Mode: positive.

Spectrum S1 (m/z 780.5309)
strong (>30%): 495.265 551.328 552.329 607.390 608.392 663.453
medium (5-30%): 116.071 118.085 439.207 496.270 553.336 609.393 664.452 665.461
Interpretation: Fragments with one fitting formula: 118.085 C5H12NO2+, 116.071 C5H10NO2+. Retention time: 10.0 min.

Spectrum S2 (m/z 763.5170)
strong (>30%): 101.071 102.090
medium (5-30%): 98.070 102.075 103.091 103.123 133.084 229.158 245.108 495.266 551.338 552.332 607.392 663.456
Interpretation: Fragments with one fitting formula: 101.071 C4H9N2O+, 98.070 C4H8N3+. Retention time: 10.0 min.

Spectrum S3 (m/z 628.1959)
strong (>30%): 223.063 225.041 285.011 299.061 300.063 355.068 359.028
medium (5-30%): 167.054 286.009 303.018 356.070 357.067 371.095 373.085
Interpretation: Reads as siloxane background ion. Retention time: 10.1 min.

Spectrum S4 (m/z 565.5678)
strong (>30%): 282.279 [C18H36NO+] 310.310 [C20H40NO+]
medium (5-30%): 281.295 [C18H37N2+] 283.283 299.307 309.329 311.312 312.313 327.336 [C20H43N2O+]
weak (<5%): 123.077 211.146 231.038 233.120 377.162
Interpretation: Likely N-[2-(hexadecanoylamino)ethyl]octadecanamide, CCCCCCCCCCCCCCCCCC(=O)NCCNC(=O)CCCCCCCCCCCCCCC or a close isomer (C36H72N2O2, [M+H]+). Retention time: 10.2 min.
Chance of each structure for C36H72N2O2 [M+H]+: N-[2-(hexadecanoylamino)ethyl]octadecanamide, CCCCCCCCCCCCCCCCCC(=O)NCCNC(=O)CCCCCCCCCCCCCCC, p=0.72; something else, p=0.28

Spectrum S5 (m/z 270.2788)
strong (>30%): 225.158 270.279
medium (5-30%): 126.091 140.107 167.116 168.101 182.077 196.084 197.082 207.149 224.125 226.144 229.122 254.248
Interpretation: Best ion formula, uncertain: C17H36NO+. Some main peaks are unassigned, so the spectrum may be mixed. Retention time: 10.3 min.

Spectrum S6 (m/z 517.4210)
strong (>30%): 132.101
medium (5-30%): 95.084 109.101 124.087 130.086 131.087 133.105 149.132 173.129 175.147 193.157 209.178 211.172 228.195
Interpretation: Fragments with one fitting formula: 149.132 C11H17+, 130.086 C6H12NO2+, 109.101 C8H13+. Tentative formulas, best first: C28H57N2O6+ (50% of fragment height). Retention time: 10.4 min.

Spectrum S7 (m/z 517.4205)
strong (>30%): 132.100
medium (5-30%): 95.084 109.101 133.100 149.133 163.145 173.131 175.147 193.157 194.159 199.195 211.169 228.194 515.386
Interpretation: Fragments with one fitting formula: 173.131 C13H17+, 109.101 C8H13+. Retention time: 10.4 min.

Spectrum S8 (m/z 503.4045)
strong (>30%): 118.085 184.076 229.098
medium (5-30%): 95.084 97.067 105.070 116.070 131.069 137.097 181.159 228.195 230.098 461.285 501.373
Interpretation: Fragments with one fitting formula: 118.085 C5H12NO2+, 116.070 C5H10NO2+. Retention time: 10.4 min.

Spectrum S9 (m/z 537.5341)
strong (>30%): 282.279 [C18H36NO+]
medium (5-30%): 281.296 283.283 299.306
weak (<5%): 300.308
Interpretation: [M+H]+ of C34H68N2O2; a weak lead is N-[2-(hexadecanoylamino)ethyl]hexadecanamide, CCCCCCCCCCCCCCCC(=O)NCCNC(=O)CCCCCCCCCCCCCCC or something close to it. Class: Fatty Acyls. A better scan would help confirm this. Retention time: 10.4 min.
Chance of each structure for C34H68N2O2 [M+H]+: N-[2-(hexadecanoylamino)ethyl]hexadecanamide, CCCCCCCCCCCCCCCC(=O)NCCNC(=O)CCCCCCCCCCCCCCC, p=0.68; 2-hexyl-N-[2-(2-hexyldecanoylamino)ethyl]decanamide, CCCCCCCCC(CCCCCC)C(=O)NCCNC(=O)C(CCCCCC)CCCCCCCC, p=0.04; something else, p=0.28

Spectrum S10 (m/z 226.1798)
strong (>30%): 95.086 [C7H11+] 107.084 109.102 121.101 [C9H13+] 131.086 [C10H11+ (C3H13NO2 lost)] 173.132 [C13H17+ (2 H2O + NH3 lost)]
medium (5-30%): 105.070 [C8H9+] 117.072 119.085 [C9H11+] 132.091 145.099 147.115 [C11H15+ (C2H9NO2 lost)] 181.074 184.169 [C11H22NO+ (C2H2O lost)]
Interpretation: Composition C13H24NO2+; not identified further. A better scan would help confirm this. Retention time: 10.4 min.

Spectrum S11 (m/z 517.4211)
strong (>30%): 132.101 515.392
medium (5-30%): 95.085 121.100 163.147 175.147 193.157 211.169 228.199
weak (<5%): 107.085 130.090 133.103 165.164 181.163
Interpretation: Fragments with one fitting formula: 163.147 C12H19+, 132.101 C6H14NO2+, 121.100 C9H13+, 95.085 C7H11+. Retention time: 10.4 min.

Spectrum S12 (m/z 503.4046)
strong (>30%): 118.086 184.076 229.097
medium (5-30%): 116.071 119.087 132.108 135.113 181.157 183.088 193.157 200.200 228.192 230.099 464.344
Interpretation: Fragments with one fitting formula: 135.113 C5H15N2O2+, 118.086 C5H12NO2+, 116.071 C5H10NO2+. Retention time: 10.4 min.

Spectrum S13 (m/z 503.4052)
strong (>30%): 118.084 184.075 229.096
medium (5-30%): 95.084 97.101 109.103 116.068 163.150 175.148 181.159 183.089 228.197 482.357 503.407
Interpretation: Fragments with one fitting formula: 97.101 C7H13+. Retention time: 10.5 min.

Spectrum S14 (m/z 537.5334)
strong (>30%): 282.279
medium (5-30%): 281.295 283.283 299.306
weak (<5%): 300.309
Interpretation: Composition C34H69N2O2+; not identified further. Retention time: 10.5 min.

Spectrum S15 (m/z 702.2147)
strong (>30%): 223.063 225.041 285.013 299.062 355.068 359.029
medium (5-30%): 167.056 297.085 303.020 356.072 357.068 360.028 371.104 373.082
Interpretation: Reads as siloxane background ion. Retention time: 10.6 min.

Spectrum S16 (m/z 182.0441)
strong (>30%): 108.044 [C6H6NO+ (C2H2O3 lost)] 136.038 [C7H6NO2+ (CH2O2 lost)] 154.050 [C7H8NO3+ (CO lost)]
medium (5-30%): 109.046 126.053 155.057 156.076
weak (<5%): 115.051 123.054 139.086
Interpretation: Best ion formula, uncertain: C8H8NO4+. The call may need more than this one scan. Retention time: 10.6 min.

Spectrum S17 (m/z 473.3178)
strong (>30%): 249.067 [C13H14O3P+] 305.131 361.192 [C21H30O3P+]
medium (5-30%): 225.071 250.073 264.195 306.132 362.197 417.254 [C25H38O3P+ (C4H8 lost)] 471.368 473.320 [C29H46O3P+ precursor]
weak (<5%): 175.113 251.137 264.083
Interpretation: Ion C29H46O3P+, likely [M+H]+ of C29H45O3P; structure open. Class: Benzene and substituted derivatives. A better scan would help confirm this. Retention time: 10.7 min.
Chance of each structure for C29H45O3P [M+H]+: bis(2,4-ditert-butylphenyl) methyl phosphite, COP(Oc1ccc(C(C)(C)C)cc1C(C)(C)C)Oc1ccc(C(C)(C)C)cc1C(C)(C)C, p=0.24; CC(C)(C)c1ccc(OP(C)(=O)Oc2ccc(C(C)(C)C)cc2C(C)(C)C)c(C(C)(C)C)c1, p=0.07; Cc1cc(C(C)(C)C)c(OP(O)Oc2ccc(C(C)(C)C)cc2C(C)(C)C)c(C(C)(C)C)c1, p=0.03; something else, p=0.66

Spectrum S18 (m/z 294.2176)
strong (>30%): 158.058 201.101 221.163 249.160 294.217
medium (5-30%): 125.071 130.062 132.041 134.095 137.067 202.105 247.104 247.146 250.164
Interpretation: Best ion formula, uncertain: C16H28N3O2+. A better scan would help confirm this. Retention time: 10.7 min.

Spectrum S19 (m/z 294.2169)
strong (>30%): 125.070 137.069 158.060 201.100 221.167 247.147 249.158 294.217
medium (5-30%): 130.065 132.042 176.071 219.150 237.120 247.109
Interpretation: Best ion formula, uncertain: C16H28N3O2+. A better scan would help confirm this. Retention time: 10.7 min.

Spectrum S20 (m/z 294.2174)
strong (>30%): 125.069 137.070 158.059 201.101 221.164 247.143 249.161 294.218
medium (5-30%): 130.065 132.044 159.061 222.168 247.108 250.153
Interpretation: Best ion formula, uncertain: C16H28N3O2+. A better scan would help confirm this. Retention time: 10.7 min.

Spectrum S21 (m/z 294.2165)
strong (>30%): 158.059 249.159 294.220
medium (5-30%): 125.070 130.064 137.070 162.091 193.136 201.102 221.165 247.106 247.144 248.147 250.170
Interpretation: Neutral losses: C2H7N to 249.159. Fragments with one fitting formula: 130.064 C9H8N+. Commonly read as 130.064 (indole methylene), though other structures fit. Retention time: 11.0 min.

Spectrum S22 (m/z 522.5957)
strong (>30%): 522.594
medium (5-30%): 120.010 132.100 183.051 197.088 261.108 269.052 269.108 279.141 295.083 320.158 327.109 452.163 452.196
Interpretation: Best ion formula, uncertain: C36H76N+. Retention time: 11.0 min.

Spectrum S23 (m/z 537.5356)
strong (>30%): 282.279 [C18H36NO+]
medium (5-30%): 281.295 [C18H37N2+] 283.283 299.304 [C18H39N2O+]
weak (<5%): 176.067 253.043 254.249
Interpretation: [M+H]+ of C34H68N2O2; a weak lead is N-[2-(hexadecanoylamino)ethyl]hexadecanamide, CCCCCCCCCCCCCCCC(=O)NCCNC(=O)CCCCCCCCCCCCCCC or something close to it. Class: Fatty Acyls. A better scan would help confirm this. Retention time: 11.1 min.
Chance of each structure for C34H68N2O2 [M+H]+: N-[2-(hexadecanoylamino)ethyl]hexadecanamide, CCCCCCCCCCCCCCCC(=O)NCCNC(=O)CCCCCCCCCCCCCCC, p=0.65; something else, p=0.35

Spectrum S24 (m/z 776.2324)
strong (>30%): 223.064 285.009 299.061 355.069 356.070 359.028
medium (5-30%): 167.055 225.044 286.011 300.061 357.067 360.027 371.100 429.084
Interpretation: Reads as siloxane background ion. Retention time: 11.1 min.

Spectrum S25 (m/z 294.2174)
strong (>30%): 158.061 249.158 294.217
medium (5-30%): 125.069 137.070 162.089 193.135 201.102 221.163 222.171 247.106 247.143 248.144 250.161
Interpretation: Neutral losses: C2H7N to 249.158. Fragments with one fitting formula: 137.070 C7H9N2O+. Retention time: 11.2 min.

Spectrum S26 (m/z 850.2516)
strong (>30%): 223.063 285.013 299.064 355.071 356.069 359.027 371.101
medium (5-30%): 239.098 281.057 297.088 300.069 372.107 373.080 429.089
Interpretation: Reads as siloxane background ion. Retention time: 11.7 min.

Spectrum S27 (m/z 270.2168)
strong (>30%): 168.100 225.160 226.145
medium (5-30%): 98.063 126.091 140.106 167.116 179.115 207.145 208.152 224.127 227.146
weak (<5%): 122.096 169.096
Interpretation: Best ion formula, uncertain: C14H28N3O2+. A better scan would help confirm this. Some main peaks are unassigned, so the spectrum may be mixed. Retention time: 11.9 min.

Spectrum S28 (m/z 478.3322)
strong (>30%): 460.320 [C31H42NO2+ (H2O lost)]
medium (5-30%): 236.068 237.081 238.084 248.057 250.087 264.098 294.168 320.160 366.126 391.166 418.188 432.204 461.323
Interpretation: Best ion formula, uncertain: C31H44NO3+. A better scan would help confirm this. Retention time: 12.3 min.

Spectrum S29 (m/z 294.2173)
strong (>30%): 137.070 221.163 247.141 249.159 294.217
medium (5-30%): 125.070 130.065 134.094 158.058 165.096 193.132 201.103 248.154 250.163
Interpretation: Neutral losses: C2H7N to 249.159. Fragments with one fitting formula: 137.070 C7H9N2O+. Retention time: 12.3 min.

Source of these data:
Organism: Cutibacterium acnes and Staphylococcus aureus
Acquired on: maXis
Treatment: coculture
Medium: BHI broth, anaerobic
Strain: KPA171202 and JE2
Time: day 10
Extract: methanol-water (4:1)
Material: culture supernatant
Project: C.acnes and S.aureus BHI coculture
Keywords: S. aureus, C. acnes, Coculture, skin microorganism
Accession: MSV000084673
